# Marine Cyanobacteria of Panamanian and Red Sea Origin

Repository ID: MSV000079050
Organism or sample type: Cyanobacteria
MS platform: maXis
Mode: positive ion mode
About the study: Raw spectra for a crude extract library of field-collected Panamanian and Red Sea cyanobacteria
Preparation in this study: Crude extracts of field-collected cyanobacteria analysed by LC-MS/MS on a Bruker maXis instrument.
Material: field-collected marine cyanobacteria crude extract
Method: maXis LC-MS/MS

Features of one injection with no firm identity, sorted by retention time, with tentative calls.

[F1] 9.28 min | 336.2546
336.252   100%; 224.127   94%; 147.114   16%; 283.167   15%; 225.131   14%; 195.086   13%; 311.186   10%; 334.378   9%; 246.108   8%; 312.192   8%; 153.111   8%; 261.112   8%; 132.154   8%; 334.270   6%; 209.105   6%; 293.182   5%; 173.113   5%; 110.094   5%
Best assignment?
Ion formula probably C20H34NO3+. (p = 0.87).
Peak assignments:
- 224.127 C12H18NO3+
- 336.252 precursor

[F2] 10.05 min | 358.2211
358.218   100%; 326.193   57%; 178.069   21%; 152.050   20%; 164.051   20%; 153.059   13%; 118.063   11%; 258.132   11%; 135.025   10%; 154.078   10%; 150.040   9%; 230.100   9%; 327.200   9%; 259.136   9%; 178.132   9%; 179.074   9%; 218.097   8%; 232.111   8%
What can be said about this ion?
C22H32NOS+; most likely C22H31NOS as [M+H]+. No structure assigned. (p = 0.76).
Peak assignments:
- 152.050 C11H6N+
- 178.069 C10H12NS+
- 230.100 C14H16NS+
- 258.132 C16H20NS+
- 326.193 C21H28NS+
- 358.218 precursor
Ranked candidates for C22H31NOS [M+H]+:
- C=CCC(CCC=CC=CCCC=Cc1csc(C2CC2C)n1)OC (in silico) (0.11)
- C=CCC(O)CCC(C)=CC=CCCC=Cc1csc(C2CC2C)n1 (0.10)
- none of these (0.79)

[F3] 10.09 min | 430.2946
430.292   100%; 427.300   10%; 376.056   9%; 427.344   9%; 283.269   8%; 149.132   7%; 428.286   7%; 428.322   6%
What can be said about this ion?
Ion formula probably C24H41NNaO4+. Another ion of the same compound would help confirm this.

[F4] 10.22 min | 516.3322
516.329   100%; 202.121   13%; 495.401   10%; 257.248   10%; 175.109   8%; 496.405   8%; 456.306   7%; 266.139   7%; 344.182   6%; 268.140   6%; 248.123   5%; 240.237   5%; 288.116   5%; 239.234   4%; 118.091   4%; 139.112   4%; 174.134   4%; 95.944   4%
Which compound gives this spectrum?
C28H47NNaO6+; most likely C28H47NO6 as [M+Na]+. No structure assigned. A better scan would help confirm this. (p = 0.80).
Peak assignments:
- 139.112 C9H15O+
- 175.109 C10H16NaO+
- 248.123 C12H19NNaO3+
- 257.248 C16H33O2+
- 344.182 C18H27NNaO4+
- 456.306 C26H43NNaO4+
- 516.329 precursor

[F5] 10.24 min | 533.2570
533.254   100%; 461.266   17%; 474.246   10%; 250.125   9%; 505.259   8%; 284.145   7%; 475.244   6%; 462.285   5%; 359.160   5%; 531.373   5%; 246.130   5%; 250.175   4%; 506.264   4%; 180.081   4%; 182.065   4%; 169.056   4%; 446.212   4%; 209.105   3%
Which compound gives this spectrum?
Ion formula probably C33H33N4O3+. A better scan would help confirm this. (p = 0.73).
Peak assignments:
- 180.081 C13H10N+
- 246.130 C18H16N+
- 250.125 C17H16NO+
- 284.145 C21H18N+
- 446.212 C31H28NO2+
- 461.266 C31H33N4+
- 475.244 C32H31N2O2+
- 505.259 C32H33N4O2+
- 533.254 precursor

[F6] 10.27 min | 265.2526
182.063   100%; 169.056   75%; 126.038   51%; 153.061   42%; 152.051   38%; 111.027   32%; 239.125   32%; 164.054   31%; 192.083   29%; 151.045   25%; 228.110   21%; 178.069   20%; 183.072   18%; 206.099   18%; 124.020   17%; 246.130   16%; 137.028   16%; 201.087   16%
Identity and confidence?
Composition C18H33O+; not identified further. A better scan would help confirm this. Much of the strong signal is not assigned to this ion.

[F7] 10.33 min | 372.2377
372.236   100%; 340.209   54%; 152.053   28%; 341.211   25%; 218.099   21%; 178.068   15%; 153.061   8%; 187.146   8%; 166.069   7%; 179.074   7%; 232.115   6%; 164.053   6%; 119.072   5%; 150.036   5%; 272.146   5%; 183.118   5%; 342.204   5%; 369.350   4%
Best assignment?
C23H34NOS+; most likely C23H33NOS as [M+H]+. No structure assigned. Class: Azoles. (p = 0.78).
Peak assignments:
- 152.053 C8H10NS+
- 164.053 C9H10NS+
- 166.069 C9H12NS+
- 178.068 C10H12NS+
- 183.118 C14H15+
- 187.146 C14H19+
- 218.099 C13H16NS+
- 232.115 C14H18NS+
- 272.146 C17H22NS+
- 340.209 C22H30NS+
- 372.236 precursor
Ranked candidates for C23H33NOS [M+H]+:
- C=CCC(CCC(C)=CC=CCCC=Cc1csc(C2CC2C)n1)OC (0.44)
- C=CCC(CCC(C)=CC=CCCC=Cc1nc(C2CC2C)cs1)OC (0.10)
- none of these (0.46)

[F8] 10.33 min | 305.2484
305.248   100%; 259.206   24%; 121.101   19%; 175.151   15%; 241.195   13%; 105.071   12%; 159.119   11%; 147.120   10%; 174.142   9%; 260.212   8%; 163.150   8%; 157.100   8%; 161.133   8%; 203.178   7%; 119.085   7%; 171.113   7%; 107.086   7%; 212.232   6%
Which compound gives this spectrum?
Tentatively the lipid FA 18:4 ethyl ester (C20H32O2, [M+H]+). (p = 0.56).
Peak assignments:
- 105.071 C8H9+
- 107.086 C8H11+
- 119.085 C9H11+
- 121.101 C9H13+
- 157.100 C12H13+
- 159.119 C12H15+
- 161.133 C12H17+
- 163.150 C12H19+
- 203.178 C15H23+
- 241.195 C18H25+
- 259.206 C18H27O+
- 305.248 precursor

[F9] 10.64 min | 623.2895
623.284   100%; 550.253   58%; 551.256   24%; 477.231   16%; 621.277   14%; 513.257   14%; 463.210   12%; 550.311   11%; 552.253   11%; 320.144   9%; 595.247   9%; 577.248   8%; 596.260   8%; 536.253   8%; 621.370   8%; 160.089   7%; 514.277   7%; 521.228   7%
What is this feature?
C36H39N4O6+; most likely C36H38N4O6 as [M+H]+. No structure assigned. Class: Tetrapyrroles and derivatives. A better scan would help confirm this. (p = 0.84).
Peak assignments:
- 320.144 C24H18N+
- 513.257 C35H33N2O2+
- 536.253 C33H34N3O4+
- 550.253 C35H36NO5+
- 552.253 C33H34N3O5+
- 577.248 C34H33N4O5+

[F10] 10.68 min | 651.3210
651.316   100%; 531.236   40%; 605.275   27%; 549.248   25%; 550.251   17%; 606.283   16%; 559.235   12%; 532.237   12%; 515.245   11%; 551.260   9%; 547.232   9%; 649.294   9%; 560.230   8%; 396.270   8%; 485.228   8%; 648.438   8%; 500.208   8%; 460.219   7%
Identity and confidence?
C38H43N4O6+; most likely C38H42N4O6 as [M+H]+. No structure assigned. A better scan would help confirm this. (p = 0.83).
Peak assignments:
- 396.270 C29H34N+
- 500.208 C30H30NO6+
- 531.236 C33H31N4O3+
- 547.232 C33H31N4O4+
- 549.248 C33H33N4O4+
- 550.251 C37H32N3O2+
- 605.275 C36H37N4O5+
- 651.316 precursor

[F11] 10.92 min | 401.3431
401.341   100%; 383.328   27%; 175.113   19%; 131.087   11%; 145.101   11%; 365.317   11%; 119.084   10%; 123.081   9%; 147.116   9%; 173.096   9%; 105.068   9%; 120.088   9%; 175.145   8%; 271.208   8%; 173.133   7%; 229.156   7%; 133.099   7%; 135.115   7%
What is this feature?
C27H45O2+; most likely C27H44O2 as [M+H]+. No structure assigned. Class: Steroids and steroid derivatives. (p = 0.85).
Peak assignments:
- 105.068 C8H9+
- 119.084 C9H11+
- 123.081 C8H11O+
- 131.087 C10H11+
- 135.115 C10H15+
- 145.101 C11H13+
- 147.116 C11H15+
- 173.096 C12H13O+
- 173.133 C13H17+
- 175.113 C12H15O+
- 271.208 C19H27O+
- 365.317 C27H41+
- 383.328 C27H43O+
- 401.341 precursor
Ranked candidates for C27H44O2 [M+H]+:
- 7-Oxocholesterol, CC(C)CCCC(C)C1CCC2C3C(=O)C=C4CC(O)CCC4(C)C3CCC12C (0.30)
- Cholesta-5,7-diene-1,3-diol, CC(C)CCCC(C)C1CCC2C3=CC=C4CC(O)CC(O)C4(C)C3CCC21C (0.10)
- 7-Dehydrocholesterol 5,6-oxide, CC(C)CCCC(C)C1CCC2C3=CC4OC45CC(O)CCC5(C)C3CCC21C (0.09)
- CC(C)CCCC(C)C1CCC2C3CC=C4CC(O)CCC4(C)C3C(=O)CC12C (0.06)
- CC(C)CCCC(C)C1CC(=O)C2C3CC=C4CC(O)CCC4(C)C3CCC12C (0.04)
- none of these (0.41)

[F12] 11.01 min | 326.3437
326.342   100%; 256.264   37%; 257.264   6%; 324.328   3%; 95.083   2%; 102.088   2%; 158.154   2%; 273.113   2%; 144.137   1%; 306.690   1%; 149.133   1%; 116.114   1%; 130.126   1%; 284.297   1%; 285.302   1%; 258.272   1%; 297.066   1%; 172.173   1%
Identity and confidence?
C21H44NO+; most likely C21H43NO as [M+H]+. No structure assigned. (p = 0.95).
Peak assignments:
- 158.154 C9H20NO+
- 256.264 C16H34NO+
- 326.342 precursor
Ranked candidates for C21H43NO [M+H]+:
- amylamine-C16:0, CCCCCCCCCCCCCCCC(=O)NCCCCC (0.16)
- N-(3-methylbutyl)hexadecanamide, CCCCCCCCCCCCCCCC(=O)NCCC(C)C (0.10)
- CCCCCCCCCCCCCCCC(=O)NCC(C)CC (in silico) (0.06)
- none of these (0.68)

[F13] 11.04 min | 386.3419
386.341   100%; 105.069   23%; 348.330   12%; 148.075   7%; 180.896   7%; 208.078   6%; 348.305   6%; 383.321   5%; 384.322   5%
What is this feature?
Ion formula probably C26H44NO+. A better scan would help confirm this. (p = 0.78).
Peak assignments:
- 105.069 C8H9+
- 148.075 C9H10NO+
- 348.330 C23H42NO+
- 386.341 precursor

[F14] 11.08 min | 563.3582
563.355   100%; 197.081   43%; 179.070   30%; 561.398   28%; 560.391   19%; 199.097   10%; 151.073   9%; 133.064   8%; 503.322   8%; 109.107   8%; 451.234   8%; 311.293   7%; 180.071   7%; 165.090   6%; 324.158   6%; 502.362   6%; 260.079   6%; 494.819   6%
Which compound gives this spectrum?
Ion formula probably C30H52NaO8+. A better scan would help confirm this. (p = 0.65).
Peak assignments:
- 151.073 C7H12NaO2+
- 179.070 C10H11O3+
- 199.097 C10H15O4+
- 311.293 C20H39O2+
- 451.234 C22H36NaO8+
- 563.355 precursor

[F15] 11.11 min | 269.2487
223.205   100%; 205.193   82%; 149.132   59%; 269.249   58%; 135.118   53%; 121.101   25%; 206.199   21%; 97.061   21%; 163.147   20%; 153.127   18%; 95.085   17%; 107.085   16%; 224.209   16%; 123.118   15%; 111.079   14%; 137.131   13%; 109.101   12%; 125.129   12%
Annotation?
Ion formula probably C17H33O2+. (p = 0.65).
Peak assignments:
- 95.085 C7H11+
- 107.085 C8H11+
- 109.101 C8H13+
- 111.079 C7H11O+
- 121.101 C9H13+
- 123.118 C9H15+
- 135.118 C10H15+
- 153.127 C10H17O+
- 205.193 C15H25+
- 223.205 C15H27O+
- 269.249 precursor
